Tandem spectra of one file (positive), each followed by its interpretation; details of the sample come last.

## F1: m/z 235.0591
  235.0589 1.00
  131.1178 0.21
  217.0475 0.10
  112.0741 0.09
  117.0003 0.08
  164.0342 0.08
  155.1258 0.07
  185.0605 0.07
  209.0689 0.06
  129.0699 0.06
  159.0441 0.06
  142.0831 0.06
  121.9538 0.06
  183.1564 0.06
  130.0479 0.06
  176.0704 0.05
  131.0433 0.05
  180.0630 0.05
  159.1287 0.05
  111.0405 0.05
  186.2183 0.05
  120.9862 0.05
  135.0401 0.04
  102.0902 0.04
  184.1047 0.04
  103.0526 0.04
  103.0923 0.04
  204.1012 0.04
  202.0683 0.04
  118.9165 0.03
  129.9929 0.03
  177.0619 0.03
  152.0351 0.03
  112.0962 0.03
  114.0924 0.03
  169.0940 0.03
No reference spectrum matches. Formula: undetermined. Losses from the precursor: H2O to 217.0475. Fragments with one fitting formula: 130.0479 C5H8NO3+, 103.0526 C8H7+. Eluted at 11.8 min. Collision energy 16.

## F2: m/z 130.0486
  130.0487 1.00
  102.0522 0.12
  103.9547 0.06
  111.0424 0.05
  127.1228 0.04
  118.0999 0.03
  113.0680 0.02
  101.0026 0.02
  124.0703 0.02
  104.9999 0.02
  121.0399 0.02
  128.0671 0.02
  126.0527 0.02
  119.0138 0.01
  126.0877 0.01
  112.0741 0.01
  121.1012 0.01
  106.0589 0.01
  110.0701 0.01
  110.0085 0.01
Ion formula C5H8NO3+; adduct and structure open. A better scan would help confirm this. Eluted at 11.8 min. Collision energy 8.

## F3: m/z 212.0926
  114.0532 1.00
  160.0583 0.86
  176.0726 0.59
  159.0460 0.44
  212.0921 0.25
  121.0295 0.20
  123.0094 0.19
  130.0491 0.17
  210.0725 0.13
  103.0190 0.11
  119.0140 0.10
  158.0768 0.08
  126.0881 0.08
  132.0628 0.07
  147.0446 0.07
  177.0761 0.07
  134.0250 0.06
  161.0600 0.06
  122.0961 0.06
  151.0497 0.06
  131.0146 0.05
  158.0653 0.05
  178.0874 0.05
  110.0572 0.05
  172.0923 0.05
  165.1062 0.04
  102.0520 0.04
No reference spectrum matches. Formula: undetermined. Losses from the precursor: 2 H2O to 176.0726, C3H9NO2 to 121.0295. Fragments with one fitting formula: 130.0491 C5H8NO3+, 122.0961 C8H12N+. Eluted at 11.8 min. Collision energy 14.5.

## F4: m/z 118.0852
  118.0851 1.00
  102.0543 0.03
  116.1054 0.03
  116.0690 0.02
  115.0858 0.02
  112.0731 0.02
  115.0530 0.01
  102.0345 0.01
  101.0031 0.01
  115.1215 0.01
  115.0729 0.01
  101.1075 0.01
Ion formula C5H12NO2+; adduct and structure open. Eluted at 11.8 min. Collision energy 7.

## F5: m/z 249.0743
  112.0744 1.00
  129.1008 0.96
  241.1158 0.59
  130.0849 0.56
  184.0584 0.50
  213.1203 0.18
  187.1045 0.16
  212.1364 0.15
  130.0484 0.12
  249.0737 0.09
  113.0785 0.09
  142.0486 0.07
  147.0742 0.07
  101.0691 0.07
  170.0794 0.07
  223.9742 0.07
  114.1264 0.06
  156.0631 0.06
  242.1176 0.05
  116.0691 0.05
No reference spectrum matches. Formula: undetermined. Fragments with one fitting formula: 142.0486 C6H8NO3+, 130.0484 C5H8NO3+. Eluted at 11.8 min. Collision energy 17.

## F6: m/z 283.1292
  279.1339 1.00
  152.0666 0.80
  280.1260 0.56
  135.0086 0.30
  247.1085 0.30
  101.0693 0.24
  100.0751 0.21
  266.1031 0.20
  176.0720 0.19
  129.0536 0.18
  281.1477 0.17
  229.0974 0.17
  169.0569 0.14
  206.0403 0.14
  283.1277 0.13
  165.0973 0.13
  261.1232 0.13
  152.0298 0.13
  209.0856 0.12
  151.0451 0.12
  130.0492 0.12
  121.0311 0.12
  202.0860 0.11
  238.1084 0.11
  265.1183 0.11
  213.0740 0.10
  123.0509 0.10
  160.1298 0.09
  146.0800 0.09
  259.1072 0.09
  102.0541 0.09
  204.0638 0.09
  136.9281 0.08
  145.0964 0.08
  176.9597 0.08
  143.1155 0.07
Best ion formula, uncertain: C10H23N2O5S+. A better scan would help confirm this. Eluted at 11.8 min. Collision energy 20.

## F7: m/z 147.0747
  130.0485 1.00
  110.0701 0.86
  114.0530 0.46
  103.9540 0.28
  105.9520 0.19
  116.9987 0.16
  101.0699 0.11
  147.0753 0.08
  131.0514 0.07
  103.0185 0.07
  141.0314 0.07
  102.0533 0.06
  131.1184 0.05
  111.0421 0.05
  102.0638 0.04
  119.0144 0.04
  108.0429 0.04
Best ion formula, uncertain: C5H11N2O3+. This spectrum alone may not be enough to confirm it. Much of the strong signal is not assigned to this ion. Eluted at 11.8 min. Collision energy 9.3.

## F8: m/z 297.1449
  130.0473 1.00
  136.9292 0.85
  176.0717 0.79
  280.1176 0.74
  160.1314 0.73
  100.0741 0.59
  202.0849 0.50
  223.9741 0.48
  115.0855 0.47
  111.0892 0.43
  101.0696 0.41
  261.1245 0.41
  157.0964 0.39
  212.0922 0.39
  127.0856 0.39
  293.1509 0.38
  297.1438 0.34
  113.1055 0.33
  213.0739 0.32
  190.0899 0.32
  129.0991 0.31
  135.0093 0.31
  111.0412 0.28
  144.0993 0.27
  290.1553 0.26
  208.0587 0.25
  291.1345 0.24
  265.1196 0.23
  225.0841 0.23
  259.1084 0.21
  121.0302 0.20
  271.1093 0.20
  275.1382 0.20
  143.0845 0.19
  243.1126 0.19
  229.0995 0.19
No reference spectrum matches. Formula: undetermined. Losses from the precursor: NH3 to 280.1176, CH4O to 265.1196, 2 H2O to 261.1245, 3 H2O to 243.1126. Fragments with one fitting formula: 143.0845 C11H11+, 115.0855 C5H11N2O+, 113.1055 C6H13N2+, 101.0696 C4H9N2O+. Eluted at 11.8 min. Collision energy 21.

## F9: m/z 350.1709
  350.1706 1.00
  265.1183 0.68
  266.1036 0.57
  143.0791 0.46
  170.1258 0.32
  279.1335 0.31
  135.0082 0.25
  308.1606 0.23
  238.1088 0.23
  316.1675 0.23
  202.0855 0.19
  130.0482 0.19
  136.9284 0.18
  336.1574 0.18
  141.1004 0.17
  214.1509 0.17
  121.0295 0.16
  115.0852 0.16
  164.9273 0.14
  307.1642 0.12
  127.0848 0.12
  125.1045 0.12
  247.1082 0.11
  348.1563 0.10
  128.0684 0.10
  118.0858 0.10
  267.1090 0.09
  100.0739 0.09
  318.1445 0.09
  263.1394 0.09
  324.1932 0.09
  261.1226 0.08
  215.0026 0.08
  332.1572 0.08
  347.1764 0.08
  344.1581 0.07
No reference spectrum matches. Formula: undetermined. Losses from the precursor: CH4O to 318.1445, C2H2O to 308.1606, HNCO to 307.1642. Fragments with one fitting formula: 130.0482 C5H8NO3+, 118.0858 C5H12NO2+, 115.0852 C5H11N2O+. Eluted at 11.8 min. Collision energy 26.

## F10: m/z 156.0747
  110.0699 1.00 = C5H8N3+ histidine immonium
  114.0531 0.47 = C5H8NO2+ (loss of CH2N2)
  156.0744 0.20 = precursor
  116.9981 0.13
  111.0418 0.09
  103.0379 0.09
  108.0425 0.08
  111.0737 0.06
  103.0195 0.06
  152.0548 0.06
  131.0139 0.05
  113.0025 0.04
  111.0526 0.04
Likely histidine, NC(Cc1c[nH]cn1)C(=O)O (C6H9N3O2, [M+H]+). Likely class: Carboxylic acids and derivatives. Eluted at 11.9 min. Collision energy 10.
Structure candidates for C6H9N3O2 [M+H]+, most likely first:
  histidine, NC(Cc1c[nH]cn1)C(=O)O 0.87
  none of these 0.13

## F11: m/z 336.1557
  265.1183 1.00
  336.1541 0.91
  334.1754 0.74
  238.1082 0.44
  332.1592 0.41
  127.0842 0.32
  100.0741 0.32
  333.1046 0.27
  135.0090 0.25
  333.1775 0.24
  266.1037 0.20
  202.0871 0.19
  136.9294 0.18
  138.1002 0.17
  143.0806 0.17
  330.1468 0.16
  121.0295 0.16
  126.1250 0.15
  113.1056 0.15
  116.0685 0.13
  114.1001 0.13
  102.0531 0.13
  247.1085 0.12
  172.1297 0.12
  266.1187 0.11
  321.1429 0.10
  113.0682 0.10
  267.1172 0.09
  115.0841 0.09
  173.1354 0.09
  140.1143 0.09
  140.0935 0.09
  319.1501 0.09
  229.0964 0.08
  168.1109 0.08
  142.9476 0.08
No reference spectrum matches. Formula: undetermined. Fragments with one fitting formula: 168.1109 C8H14N3O+, 113.1056 C6H13N2+. Eluted at 11.9 min. Collision energy 24.

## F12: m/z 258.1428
  112.0744 1.00 = C6H10NO+
  129.1001 0.81
  258.1418 0.77 = precursor
  130.0844 0.48 = C6H12NO2+
  184.0581 0.46 = C8H10NO4+ (loss of C3H10N2)
  241.1165 0.37 = C11H17N2O4+ (loss of NH3)
  187.1048 0.18
  130.1026 0.17
  135.0086 0.14
  213.1208 0.14 = C10H17N2O3+ (loss of CH3NO)
  207.0757 0.13
  212.1377 0.13 = C10H18N3O2+ (loss of CH2O2)
  113.0759 0.12
  127.1205 0.12
  130.0465 0.11
  101.0691 0.11 = C4H9N2O+
  188.1102 0.10
  170.0780 0.10
  157.1316 0.09 = C8H17N2O+
  244.0562 0.08
  108.0624 0.08
  139.1252 0.08
  110.0560 0.08
  164.9295 0.07
  255.0968 0.07
  252.1618 0.07
  179.1167 0.06 = C10H15N2O+ (loss of CH5NO3)
  161.1022 0.06
  108.9937 0.06
  195.1103 0.06 = C10H15N2O2+ (loss of CH5NO2)
  128.0696 0.05 = C6H10NO2+
  114.0520 0.05
  242.1159 0.05
  112.0373 0.05
  111.0918 0.05
  254.1182 0.05
Best ion formula, uncertain: C11H20N3O4+. A better scan would help confirm this. Eluted at 11.9 min. Collision energy 18.

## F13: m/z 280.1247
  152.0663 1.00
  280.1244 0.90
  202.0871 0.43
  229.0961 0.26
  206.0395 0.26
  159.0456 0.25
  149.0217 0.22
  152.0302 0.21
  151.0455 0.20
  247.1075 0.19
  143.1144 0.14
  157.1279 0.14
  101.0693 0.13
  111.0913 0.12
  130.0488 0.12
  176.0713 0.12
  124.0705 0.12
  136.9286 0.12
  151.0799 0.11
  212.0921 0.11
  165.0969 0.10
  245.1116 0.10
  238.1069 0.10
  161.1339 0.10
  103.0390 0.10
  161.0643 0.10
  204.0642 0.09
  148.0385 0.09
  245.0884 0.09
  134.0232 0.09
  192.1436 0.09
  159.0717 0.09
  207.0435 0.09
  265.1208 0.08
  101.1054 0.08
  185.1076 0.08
Best ion formula, uncertain: C11H19N3NaO4+. Eluted at 11.9 min. Collision energy 20.

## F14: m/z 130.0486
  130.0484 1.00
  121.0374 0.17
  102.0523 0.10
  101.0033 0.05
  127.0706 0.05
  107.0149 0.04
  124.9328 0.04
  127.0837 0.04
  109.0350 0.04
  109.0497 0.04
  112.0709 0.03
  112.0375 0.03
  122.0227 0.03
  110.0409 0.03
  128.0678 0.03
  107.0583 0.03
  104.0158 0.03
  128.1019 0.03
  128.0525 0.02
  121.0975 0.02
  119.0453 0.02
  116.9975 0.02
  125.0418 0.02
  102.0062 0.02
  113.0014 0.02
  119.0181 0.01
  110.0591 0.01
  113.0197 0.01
Best ion formula, uncertain: C5H8NO3+. Eluted at 11.9 min. Collision energy 8.

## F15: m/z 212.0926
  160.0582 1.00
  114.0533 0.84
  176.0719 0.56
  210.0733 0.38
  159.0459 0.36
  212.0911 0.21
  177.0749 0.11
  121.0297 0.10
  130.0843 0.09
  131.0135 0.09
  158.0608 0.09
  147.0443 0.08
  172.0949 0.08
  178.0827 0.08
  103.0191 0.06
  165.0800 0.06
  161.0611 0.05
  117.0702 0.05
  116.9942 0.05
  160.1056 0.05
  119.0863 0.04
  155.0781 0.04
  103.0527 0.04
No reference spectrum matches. Formula: undetermined. Losses from the precursor: 2 H2O to 176.0719, C3H9NO2 to 121.0297. Eluted at 11.9 min. Collision energy 14.5.

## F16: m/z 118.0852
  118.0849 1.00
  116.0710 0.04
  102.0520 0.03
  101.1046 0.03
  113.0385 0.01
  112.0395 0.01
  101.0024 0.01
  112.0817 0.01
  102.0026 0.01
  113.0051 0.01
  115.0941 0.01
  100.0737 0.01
Ion formula C5H12NO2+; adduct and structure open. Eluted at 11.9 min. Collision energy 7.

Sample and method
Source: Homo sapiens
Mass spectrometer: Agilent 6550 QTOF
Sample: clinical group: unexplained infertility; method: HILIC positive mode; material: follicular fluid; sample source: Follicular fluid; fertility status: UI
Study: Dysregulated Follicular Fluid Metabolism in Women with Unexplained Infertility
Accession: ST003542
